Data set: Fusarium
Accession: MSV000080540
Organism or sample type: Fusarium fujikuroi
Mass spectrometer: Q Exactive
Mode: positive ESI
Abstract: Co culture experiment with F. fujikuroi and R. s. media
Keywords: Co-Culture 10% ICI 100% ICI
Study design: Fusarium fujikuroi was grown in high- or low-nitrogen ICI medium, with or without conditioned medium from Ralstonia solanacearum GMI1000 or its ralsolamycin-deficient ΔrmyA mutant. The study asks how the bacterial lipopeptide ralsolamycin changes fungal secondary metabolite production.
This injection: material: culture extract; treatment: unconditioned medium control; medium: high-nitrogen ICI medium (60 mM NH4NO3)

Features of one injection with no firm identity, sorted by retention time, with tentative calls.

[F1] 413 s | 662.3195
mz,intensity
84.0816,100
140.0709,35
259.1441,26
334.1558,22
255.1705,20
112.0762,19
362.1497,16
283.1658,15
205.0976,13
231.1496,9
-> Ion formula probably C35H44N5O8+. (p = 0.77).
Annotated peaks: 84.0816 C5H10N+; 112.0762 C6H10NO+; 140.0709 C7H10NO2+; 205.0976 C11H13N2O2+; 231.1496 C14H19N2O+; 255.1705 C13H23N2O3+; 259.1441 C15H19N2O2+; 283.1658 C14H23N2O4+; 334.1558 C20H20N3O2+; 362.1497 C21H20N3O3+

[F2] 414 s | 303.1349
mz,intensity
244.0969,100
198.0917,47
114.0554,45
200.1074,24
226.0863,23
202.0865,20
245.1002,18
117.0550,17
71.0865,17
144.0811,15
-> Ion formula probably C16H19N2O4+. (p = 0.61).
Annotated peaks: 71.0865 C5H11+; 114.0554 C5H8NO2+ (loss of C11H11NO2); 117.0550 C5H9O3+ (loss of C11H10N2O); 144.0811 C10H10N+ (loss of C6H9NO4); 198.0917 C13H12NO+ (loss of C3H7NO3); 200.1074 C13H14NO+ (loss of C3H5NO3); 202.0865 C12H12NO2+ (loss of C4H7NO2); 226.0863 C14H12NO2+ (loss of C2H7NO2); 244.0969 C14H14NO3+ (loss of C2H5NO)

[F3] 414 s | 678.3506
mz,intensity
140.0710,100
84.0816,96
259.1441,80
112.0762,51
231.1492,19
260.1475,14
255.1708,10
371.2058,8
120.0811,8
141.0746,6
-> By mass alone: 140.0710 C7H10NO2+, 120.0811 C8H10N+, 112.0762 C6H10NO+, 84.0816 C5H10N+. No formula scored well. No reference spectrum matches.

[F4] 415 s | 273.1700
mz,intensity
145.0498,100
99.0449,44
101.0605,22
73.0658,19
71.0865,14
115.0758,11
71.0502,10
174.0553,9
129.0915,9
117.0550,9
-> Ion formula probably C14H25O5+. This ion alone may not settle the call. (p = 0.74).
Annotated peaks: 71.0502 C4H7O+; 71.0865 C5H11+; 73.0658 C4H9O+; 99.0449 C5H7O2+ (loss of C9H18O3); 101.0605 C5H9O2+ (loss of C9H16O3); 115.0758 C6H11O2+ (loss of C8H14O3); 117.0550 C5H9O3+ (loss of C9H16O2); 129.0915 C7H13O2+ (loss of C7H12O3); 145.0498 C6H9O4+ (loss of C8H16O)

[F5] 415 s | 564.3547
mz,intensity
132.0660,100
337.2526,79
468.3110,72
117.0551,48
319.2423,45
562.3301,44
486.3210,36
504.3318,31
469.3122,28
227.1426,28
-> Ion formula probably C31H50NO8+. (p = 0.51).
Annotated peaks: 117.0551 C5H9O3+; 132.0660 C5H10NO3+; 227.1426 C16H19O+; 337.2526 C24H33O+; 468.3110 C29H42NO4+ (loss of C2H8O4); 486.3210 C29H44NO5+ (loss of C2H6O3); 504.3318 C29H46NO6+ (loss of C2H4O2)

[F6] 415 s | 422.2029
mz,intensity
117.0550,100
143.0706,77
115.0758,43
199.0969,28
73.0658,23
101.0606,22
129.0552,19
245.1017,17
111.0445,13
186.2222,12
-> By mass alone: 129.0552 C6H9O3+, 117.0550 C5H9O3+, 115.0758 C6H11O2+, 111.0445 C6H7O2+, 101.0606 C5H9O2+. Formula candidates: C18H32NO10+ (score 0.36, explains 78%). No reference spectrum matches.

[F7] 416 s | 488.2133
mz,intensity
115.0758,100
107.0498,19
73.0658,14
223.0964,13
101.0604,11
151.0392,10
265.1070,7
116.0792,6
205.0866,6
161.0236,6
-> By mass alone: 115.0758 C6H11O2+, 107.0498 C7H7O+, 101.0604 C5H9O2+. Formula candidates: C22H34NO11+ (score 0.46, explains 86%). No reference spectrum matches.

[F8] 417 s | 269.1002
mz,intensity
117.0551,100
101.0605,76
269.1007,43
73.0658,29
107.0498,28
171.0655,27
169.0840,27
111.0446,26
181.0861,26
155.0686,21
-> By mass alone: 117.0551 C5H9O3+, 111.0446 C6H7O2+, 107.0498 C7H7O+, 101.0605 C5H9O2+. No formula scored well. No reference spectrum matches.

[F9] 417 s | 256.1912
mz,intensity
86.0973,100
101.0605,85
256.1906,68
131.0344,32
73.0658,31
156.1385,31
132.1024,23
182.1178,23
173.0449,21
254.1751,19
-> Likely formula C14H25NO3 ([M+H]+, ion C14H26NO3+). Likely class: Carboxylic acids and derivatives. (p = 0.72).
Annotated peaks: 73.0658 C4H9O+ (loss of C10H17NO2); 86.0973 C5H12N+ (loss of C9H14O3); 101.0605 C5H9O2+ (loss of C9H17NO); 132.1024 C6H14NO2+ (loss of C8H12O); 156.1385 C9H18NO+ (loss of C5H8O2); 182.1178 C10H16NO2+ (loss of C4H10O); 256.1906 C14H26NO3+ precursor

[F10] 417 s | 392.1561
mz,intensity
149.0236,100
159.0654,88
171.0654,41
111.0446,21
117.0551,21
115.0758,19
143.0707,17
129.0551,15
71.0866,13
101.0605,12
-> By mass alone: 129.0551 C6H9O3+, 117.0551 C5H9O3+, 115.0758 C6H11O2+, 111.0446 C6H7O2+, 101.0605 C5H9O2+. Formula candidates: C16H26NO10+ (score 0.34, explains 82%). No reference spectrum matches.

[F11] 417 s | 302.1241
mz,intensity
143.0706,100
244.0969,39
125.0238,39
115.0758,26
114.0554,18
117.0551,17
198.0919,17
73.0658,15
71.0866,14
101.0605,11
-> By mass alone: 125.0238 C6H5O3+, 117.0551 C5H9O3+, 115.0758 C6H11O2+, 114.0554 C5H8NO2+, 101.0605 C5H9O2+. No formula scored well. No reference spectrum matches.

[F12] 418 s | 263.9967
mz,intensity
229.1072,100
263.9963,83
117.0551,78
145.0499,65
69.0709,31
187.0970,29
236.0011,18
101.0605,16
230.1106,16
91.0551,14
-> No formula scored well. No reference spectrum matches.

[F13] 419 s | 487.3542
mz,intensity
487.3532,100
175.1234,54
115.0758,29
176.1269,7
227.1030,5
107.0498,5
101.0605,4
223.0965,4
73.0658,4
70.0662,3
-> By mass alone: 115.0758 C6H11O2+, 107.0498 C7H7O+, 101.0605 C5H9O2+, 73.0658 C4H9O+. Formula candidates: C29H47N2O4+ (score 0.16, explains 84%). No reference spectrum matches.

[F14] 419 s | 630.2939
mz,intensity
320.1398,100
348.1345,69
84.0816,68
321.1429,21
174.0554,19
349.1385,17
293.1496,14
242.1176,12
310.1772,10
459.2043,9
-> By mass alone: 84.0816 C5H10N+. No formula scored well. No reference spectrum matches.

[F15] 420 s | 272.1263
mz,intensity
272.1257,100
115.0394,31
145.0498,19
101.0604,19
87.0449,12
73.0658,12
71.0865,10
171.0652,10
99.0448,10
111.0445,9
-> Ion formula probably C14H19NNaO3+. This ion alone may not settle the call. (p = 0.65).
Annotated peaks: 71.0865 C5H11+; 73.0658 C4H9O+ (loss of C10H10NNaO2); 87.0449 C4H7O2+ (loss of C10H12NNaO); 99.0448 C5H7O2+ (loss of C9H12NNaO); 101.0604 C5H9O2+ (loss of C9H10NNaO); 111.0445 C6H7O2+ (loss of C8H12NNaO); 115.0394 C5H7O3+ (loss of C9H12NNa); 145.0498 C7H8NNaO+•; 171.0652 C9H10NNaO+•; 272.1257 C14H19NNaO3+ precursor
